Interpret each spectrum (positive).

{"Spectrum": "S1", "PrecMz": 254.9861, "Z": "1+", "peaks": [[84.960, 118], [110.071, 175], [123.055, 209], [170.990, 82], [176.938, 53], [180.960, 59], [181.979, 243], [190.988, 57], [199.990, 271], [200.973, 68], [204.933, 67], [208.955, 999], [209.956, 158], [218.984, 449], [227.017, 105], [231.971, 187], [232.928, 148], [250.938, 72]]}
Reads as inorganic or metal-containing ion. RT = 17 s

{"Spectrum": "S2", "PrecMz": 360.1971, "Z": "1+", "peaks": [[56.050, 64, "C3H6N+"], [70.065, 999, "C4H8N+"], [72.081, 315, "C4H10N+"], [84.081, 53, "C5H10N+"], [86.096, 516, "C5H12N+"], [104.053, 296, "C4H10NS+"], [116.071, 98, "C5H10NO2+"], [120.081, 114, "C8H10N+"], [130.833, 43], [132.102, 73, "C6H14NO2+"], [136.075, 52, "C8H10NO+"], [158.844, 48], [181.098, 57, "C9H13N2O2+ (C7H17NO2S lost)"], [201.106, 68, "C9H17N2OS+ (C7H13NO3 lost)"], [201.124, 81, "C9H17N2O3+ (C7H13NOS lost)"], [229.155, 722, "C11H21N2O3+ (C5H9NOS lost)"], [255.091, 80], [360.194, 98, "C16H30N3O4S+ (precursor)"]]}
Likely formula C16H29N3O4S ([M+H]+, ion C16H30N3O4S+). RT = 154 s.
Candidates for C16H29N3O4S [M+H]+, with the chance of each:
  Met-Pro-Leu, CSCCC(N)C(=O)N1CCCC1C(=O)NC(CC(C)C)C(=O)O: 20%
  Met-Pro-Ile, CCC(C)C(NC(=O)C1CCCN1C(=O)C(N)CCSC)C(=O)O: 17%
  none of these: 63%

{"Spectrum": "S3", "PrecMz": 139.0502, "Z": "1+", "peaks": [[56.965, 214], [74.097, 24], [84.960, 31], [93.045, 97, "C5H5N2+ (CH2O2 lost)"], [95.060, 165, "C5H7N2+ (CO2 lost)"], [100.024, 25], [119.018, 25], [121.040, 793, "C6H5N2O+ (H2O lost)"], [122.043, 40], [128.019, 34], [139.050, 999, "C6H7N2O2+ (precursor)"]]}
Likely Urocanic acid, O=C(O)C=Cc1cnc[nH]1 (C6H6N2O2, [M+H]+). Class: Azoles. A better scan would help confirm this. RT = 17 s.
Candidates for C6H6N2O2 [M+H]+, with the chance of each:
  Urocanic acid, O=C(O)C=Cc1cnc[nH]1: 75%
  none of these: 25%

{"Spectrum": "S4", "PrecMz": 450.3215, "Z": "1+", "peaks": [[60.045, 581], [89.873, 46], [109.101, 59, "C8H13+"], [159.117, 94, "C12H15+"], [174.199, 57], [319.243, 76, "C24H31+ (C2H13NO5 lost)"], [337.254, 447], [338.255, 60], [355.264, 999, "C24H35O2+ (C2H9NO3 lost)"], [356.268, 115], [373.276, 345]]}
Tentative composition C26H44NO5+. Class: Steroids and steroid derivatives. RT = 348 s

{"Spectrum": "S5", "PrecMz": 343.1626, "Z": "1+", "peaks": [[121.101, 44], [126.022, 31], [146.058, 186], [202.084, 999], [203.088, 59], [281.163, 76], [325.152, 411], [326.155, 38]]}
Losses from the precursor: H2O to 325.152. Tentative formulas, best first: C17H24N2NaO4+ (score 0.33, explains 83%). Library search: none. RT = 213 s

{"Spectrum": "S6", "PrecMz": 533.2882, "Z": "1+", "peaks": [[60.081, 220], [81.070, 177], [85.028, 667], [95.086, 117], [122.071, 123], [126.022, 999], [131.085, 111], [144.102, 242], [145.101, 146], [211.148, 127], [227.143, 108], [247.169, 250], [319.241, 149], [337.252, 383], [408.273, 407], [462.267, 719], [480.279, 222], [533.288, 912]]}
Fragments with one fitting formula: 145.101 C11H13+, 144.102 C7H14NO2+, 131.085 C10H11+, 122.071 C6H8N3+, 95.086 C7H11+, 85.028 C4H5O2+, 81.070 C6H9+, 60.081 C3H10N+. Commonly read as 85.028 (the acylcarnitine marker), though other structures fit. No confident formula. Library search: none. RT = 243 s

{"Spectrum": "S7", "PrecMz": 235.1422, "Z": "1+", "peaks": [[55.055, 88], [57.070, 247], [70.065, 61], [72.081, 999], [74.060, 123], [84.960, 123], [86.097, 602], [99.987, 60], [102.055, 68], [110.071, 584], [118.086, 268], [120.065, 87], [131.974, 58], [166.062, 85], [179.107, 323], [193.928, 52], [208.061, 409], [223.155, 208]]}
Fragments with one fitting formula: 118.086 C5H12NO2+, 102.055 C4H8NO2+, 86.097 C5H12N+, 74.060 C3H8NO+, 72.081 C4H10N+, 70.065 C4H8N+, 57.070 C4H9+, 55.055 C4H7+. Commonly read as 86.097 (leucine or isoleucine immonium), though other structures fit. No confident formula. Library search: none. RT = 84 s

{"Spectrum": "S8", "PrecMz": 471.3080, "Z": "1+", "peaks": [[95.086, 58, "C7H11+"], [107.085, 22, "C8H11+"], [109.101, 44, "C8H13+"], [119.086, 21, "C9H11+"], [121.101, 47, "C9H13+"], [123.117, 21, "C9H15+"], [133.101, 20, "C10H13+"], [140.068, 91], [145.101, 46, "C11H13+"], [159.117, 54, "C12H15+"], [253.196, 18, "C19H25+"], [381.315, 98], [382.319, 52], [399.328, 104], [400.330, 63], [417.336, 52], [418.341, 21], [471.308, 999, "C27H44NaO5+ (precursor)"]]}
Tentative composition C27H44NaO5+. RT = 267 s.
Candidates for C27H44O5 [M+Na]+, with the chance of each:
  CC(=CCCC(C)C1CCC2C3C(O)CC4CC(O)CCC4(C)C3CC(O)C12C)C(=O)O: 14%
  2-Deoxyecdysone, CC(C(O)CCC(C)(C)O)C1CCC2(O)C3=CC(=O)C4CC(O)CCC4(C)C3CCC12C: 6%
  none of these: 80%

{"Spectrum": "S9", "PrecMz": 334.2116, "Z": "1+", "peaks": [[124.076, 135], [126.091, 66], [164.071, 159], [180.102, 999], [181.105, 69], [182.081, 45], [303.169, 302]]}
Losses from the precursor: CH5N to 303.169. Fragments with one fitting formula: 126.091 C7H12NO+, 124.076 C7H10NO+. Tentative formulas, best first: C18H28N3O3+ (score 0.12, explains 82%). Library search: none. RT = 195 s

{"Spectrum": "S10", "PrecMz": 374.2072, "Z": "1+", "peaks": [[55.055, 42, "C4H7+"], [70.065, 999, "C4H8N+"], [81.070, 44, "C6H9+"], [95.085, 53, "C7H11+"], [118.065, 46, "C8H8N+"], [121.102, 50, "C9H13+"], [124.076, 63, "C7H10NO+"], [130.065, 309, "C9H8N+"], [135.117, 52, "C10H15+"], [145.100, 41], [147.117, 45, "C11H15+"], [170.096, 48, "C12H12N+"], [204.102, 60, "C12H14NO2+ (C8H14N2O2 lost)"], [232.097, 58, "C13H14NO3+ (C7H14N2O lost)"], [250.107, 283, "C13H16NO4+ (C7H12N2 lost)"], [277.154, 160, "C15H21N2O3+ (C5H7NO lost)"], [329.185, 205, "C19H25N2O3+ (CH3NO lost)"], [374.206, 134, "C20H28N3O4+ (precursor)"]]}
Tentative composition C20H28N3O4+. A better scan would help confirm this. RT = 223 s

{"Spectrum": "S11", "PrecMz": 515.3150, "Z": "1+", "peaks": [[124.043, 128, "C3H10NO2S+"], [126.022, 398, "C2H8NO3S+"], [159.117, 85, "C12H15+"], [162.112, 78, "C7H16NO3+"], [185.132, 70, "C14H17+"], [199.148, 97, "C15H19+"], [208.064, 128, "C7H14NO4S+"], [209.133, 169], [213.164, 120, "C16H21+"], [227.143, 104, "C16H19O+"], [227.179, 103, "C17H23+"], [241.194, 38], [319.242, 153], [337.252, 466], [338.255, 85], [462.267, 999, "C26H40NO4S+ (2 H2O + NH3 lost)"], [463.271, 198], [480.277, 131, "C26H42NO5S+ (H2O + NH3 lost)"]]}
Tentative composition C26H47N2O6S+. Class: Steroids and steroid derivatives. RT = 271 s

{"Spectrum": "S12", "PrecMz": 358.2953, "Z": "1+", "peaks": [[60.081, 56, "C3H10N+"], [85.029, 999, "C4H5O2+"], [90.976, 111], [91.095, 52], [95.085, 114, "C7H11+"], [121.101, 64, "C9H13+"], [135.117, 67, "C10H15+"], [138.939, 50], [161.131, 59], [187.973, 48], [224.077, 55], [293.801, 55], [358.293, 286, "C20H40NO4+ (precursor)"]]}
Ion formula C20H40NO4+; adduct and structure open. Class: Fatty Acyls. A better scan would help confirm this. RT = 337 s

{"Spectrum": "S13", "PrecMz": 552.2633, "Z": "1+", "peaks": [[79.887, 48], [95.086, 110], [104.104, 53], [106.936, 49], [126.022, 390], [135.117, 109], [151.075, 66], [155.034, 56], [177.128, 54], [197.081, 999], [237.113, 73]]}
Fragments with one fitting formula: 155.034 C7H7O4+, 135.117 C10H15+, 95.086 C7H11+. Tentative formulas, best first: C28H42NO8S+ (score 0.09, explains 83%). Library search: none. RT = 335 s

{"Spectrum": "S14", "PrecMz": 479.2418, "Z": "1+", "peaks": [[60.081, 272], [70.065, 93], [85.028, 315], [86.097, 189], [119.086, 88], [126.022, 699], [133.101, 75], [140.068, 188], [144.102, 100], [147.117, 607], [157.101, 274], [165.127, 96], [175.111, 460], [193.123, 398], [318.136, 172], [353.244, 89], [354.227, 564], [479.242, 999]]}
Fragments with one fitting formula: 165.127 C11H17O+, 157.101 C12H13+, 147.117 C11H15+, 144.102 C7H14NO2+, 133.101 C10H13+, 119.086 C9H11+, 86.097 C5H12N+, 85.028 C4H5O2+, 70.065 C4H8N+, 60.081 C3H10N+. Commonly read as 86.097 (leucine or isoleucine immonium), 85.028 (the acylcarnitine marker), though other structures fit. Tentative formulas, best first: C21H39N2O8S+ (score 0.19, explains 91%). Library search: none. RT = 189 s

{"Spectrum": "S15", "PrecMz": 351.1555, "Z": "1+", "peaks": [[70.066, 44, "C4H8N+"], [85.029, 36], [90.976, 71], [148.076, 82, "C9H10NO+"], [158.096, 52, "C11H12N+ (C6H11NO6 lost)"], [164.071, 164, "C9H10NO2+ (C8H13NO4 lost)"], [166.086, 999, "C9H12NO2+ (C8H11NO4 lost)"], [182.081, 131, "C9H12NO3+ (C8H11NO3 lost)"], [194.081, 50, "C10H12NO3+ (C7H11NO3 lost)"], [200.108, 82, "C13H14NO+ (C4H9NO5 lost)"], [204.101, 66, "C12H14NO2+ (C5H9NO4 lost)"], [218.117, 386, "C13H16NO2+ (C4H7NO4 lost)"], [219.174, 82, "C15H23O+ (C2N2O5 lost)"], [245.129, 139, "C14H17N2O2+ (C3H6O4 lost)"], [282.905, 52], [287.139, 234, "C16H19N2O3+ (CH2O2 + H2O lost)"], [305.150, 208, "C16H21N2O4+ (CH2O2 lost)"], [333.146, 40]]}
Tentative composition C17H23N2O6+. RT = 207 s

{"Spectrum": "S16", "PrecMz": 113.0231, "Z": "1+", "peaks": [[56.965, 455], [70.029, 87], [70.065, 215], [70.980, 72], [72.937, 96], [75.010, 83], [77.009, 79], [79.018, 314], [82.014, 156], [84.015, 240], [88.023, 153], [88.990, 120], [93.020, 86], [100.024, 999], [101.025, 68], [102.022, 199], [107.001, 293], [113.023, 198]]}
Fragments with one fitting formula: 79.018 C5H3O+. No confident formula. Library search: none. RT = 17 s

{"Spectrum": "S17", "PrecMz": 244.0638, "Z": "1+", "peaks": [[70.065, 112, "C4H8N+ (C6H6O4S lost)"], [84.081, 96, "C5H10N+ (C5H4O4S lost)"], [86.096, 43], [91.054, 339, "C7H7+ (C3H7NO4S lost)"], [126.022, 999, "C2H8NO3S+ (C8H6O lost)"], [129.102, 46]]}
[M+H]+ of C10H13NO4S; best candidate, uncertain: phenylacetyltaurine, O=C(Cc1ccccc1)NCCS(=O)(=O)O. RT = 63 s.
Candidates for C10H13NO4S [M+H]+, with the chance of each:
  phenylacetyltaurine, O=C(Cc1ccccc1)NCCS(=O)(=O)O: 67%
  none of these: 33%

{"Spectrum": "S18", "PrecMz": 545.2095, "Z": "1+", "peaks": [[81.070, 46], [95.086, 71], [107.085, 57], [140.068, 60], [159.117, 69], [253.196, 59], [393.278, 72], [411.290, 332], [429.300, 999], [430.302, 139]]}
Fragments with one fitting formula: 159.117 C12H15+, 107.085 C8H11+, 95.086 C7H11+. No confident formula. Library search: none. RT = 261 s

{"Spectrum": "S19", "PrecMz": 478.2610, "Z": "1+", "peaks": [[107.085, 88, "C8H11+"], [119.085, 132, "C9H11+"], [123.081, 107, "C8H11O+"], [126.022, 999, "C2H8NO3S+"], [133.101, 193, "C10H13+"], [149.096, 112, "C10H13O+"], [175.112, 91, "C12H15O+"], [199.148, 88, "C15H19+"], [208.063, 207, "C7H14NO4S+"], [211.148, 150, "C16H19+"], [225.164, 192, "C17H21+"], [229.159, 217, "C16H21O+"], [243.174, 273, "C17H23O+"], [317.226, 76, "C24H29+ (C2H11NO5S lost)"], [335.237, 376, "C24H31O+ (C2H9NO4S lost)"], [353.247, 562, "C24H33O2+ (C2H7NO3S lost)"], [354.250, 79], [478.263, 327, "C26H40NO5S+ (precursor)"]]}
Likely formula C26H43NO7S ([M+H-2H2O]+, ion C26H40NO5S+). Class: Steroids and steroid derivatives. RT = 212 s.
Candidates, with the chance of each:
  CC(CCC(=O)NCCS(=O)(=O)O)C1CCC2C3C=CC4CC(=O)CCC4(C)C3CC(O)C12C as [M+H-H2O]+ (in silico): 7%
  CC(CCC(=O)NCCS(=O)(=O)O)C1CCC2=C3CCC4CC(=O)CCC4(C)C3C=CC21C as [M+H]+ (in silico): 4%
  none of these: 89%

{"Spectrum": "S20", "PrecMz": 303.1692, "Z": "1+", "peaks": [[124.076, 196, "C7H10NO+ (C10H13NO2 lost)"], [138.091, 39], [180.102, 999, "C10H14NO2+ (C7H9NO lost)"], [181.105, 63], [303.168, 328, "C17H23N2O3+ (precursor)"]]}
Tentative composition C17H23N2O3+. Possibly formed in the source. RT = 240 s

{"Spectrum": "S21", "PrecMz": 361.2013, "Z": "1+", "peaks": [[81.070, 389, "C6H9+"], [95.086, 827, "C7H11+"], [105.070, 342, "C8H9+"], [107.086, 999, "C8H11+"], [109.101, 290, "C8H13+"], [119.086, 457, "C9H11+"], [121.101, 293, "C9H13+"], [123.117, 286, "C9H15+"], [133.101, 261, "C10H13+"], [145.102, 260, "C11H13+"], [147.117, 347, "C11H15+"], [151.112, 484, "C10H15O+"], [159.117, 257, "C12H15+"], [161.097, 383, "C11H13O+"], [217.123, 262, "C14H17O2+ (C7H12O3 lost)"], [263.129, 304], [317.210, 462], [361.198, 792, "C21H29O5+ (precursor)"]]}
Tentative composition C21H29O5+. RT = 324 s

{"Spectrum": "S22", "PrecMz": 445.2944, "Z": "1+", "peaks": [[71.049, 44, "C4H7O+"], [109.101, 35], [115.075, 33], [126.022, 41], [165.091, 999, "C10H13O2+"], [166.094, 80], [267.174, 44, "C19H23O+ (C8H18O4 lost)"], [276.126, 97], [295.206, 123, "C21H27O+ (C6H14O4 lost)"], [342.197, 232], [427.241, 30]]}
Likely formula C27H40O5 ([M+H]+, ion C27H41O5+). RT = 247 s

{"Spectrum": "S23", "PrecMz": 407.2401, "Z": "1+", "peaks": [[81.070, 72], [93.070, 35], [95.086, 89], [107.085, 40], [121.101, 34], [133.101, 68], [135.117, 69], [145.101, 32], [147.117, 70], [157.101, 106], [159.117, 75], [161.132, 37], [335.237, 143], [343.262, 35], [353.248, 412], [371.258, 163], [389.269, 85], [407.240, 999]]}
Fragments with one fitting formula: 161.132 C12H17+, 159.117 C12H15+, 157.101 C12H13+, 147.117 C11H15+, 145.101 C11H13+, 135.117 C10H15+, 133.101 C10H13+, 121.101 C9H13+, 107.085 C8H11+, 95.086 C7H11+, 93.070 C7H9+, 81.070 C6H9+. No confident formula. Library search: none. RT = 300 s

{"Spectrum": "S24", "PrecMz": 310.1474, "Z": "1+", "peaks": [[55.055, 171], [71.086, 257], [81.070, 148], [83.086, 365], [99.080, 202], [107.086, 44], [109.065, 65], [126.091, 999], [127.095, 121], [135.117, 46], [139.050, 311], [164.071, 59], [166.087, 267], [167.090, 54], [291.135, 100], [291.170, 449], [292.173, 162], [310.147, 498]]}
Fragments with one fitting formula: 166.087 C9H12NO2+, 139.050 C6H7N2O2+, 126.091 C7H12NO+, 109.065 C7H9O+, 99.080 C6H11O+, 83.086 C6H11+, 81.070 C6H9+, 71.086 C5H11+, 55.055 C4H7+. No confident formula. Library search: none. RT = 188 s

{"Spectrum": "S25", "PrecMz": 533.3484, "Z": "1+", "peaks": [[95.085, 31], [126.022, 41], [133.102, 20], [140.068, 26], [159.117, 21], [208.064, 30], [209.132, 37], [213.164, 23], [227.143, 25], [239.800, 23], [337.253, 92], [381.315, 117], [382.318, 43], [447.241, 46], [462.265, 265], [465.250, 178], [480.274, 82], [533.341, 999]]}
Fragments with one fitting formula: 159.117 C12H15+, 133.102 C10H13+, 95.085 C7H11+. No confident formula. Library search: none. RT = 288 s

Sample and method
Species: Mus musculus
Instrument: Q Exactive
Preparation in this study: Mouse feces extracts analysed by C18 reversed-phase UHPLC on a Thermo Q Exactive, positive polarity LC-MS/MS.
Run details: medium: high-fat diet; material: feces
Data set: SEED - Fpr1
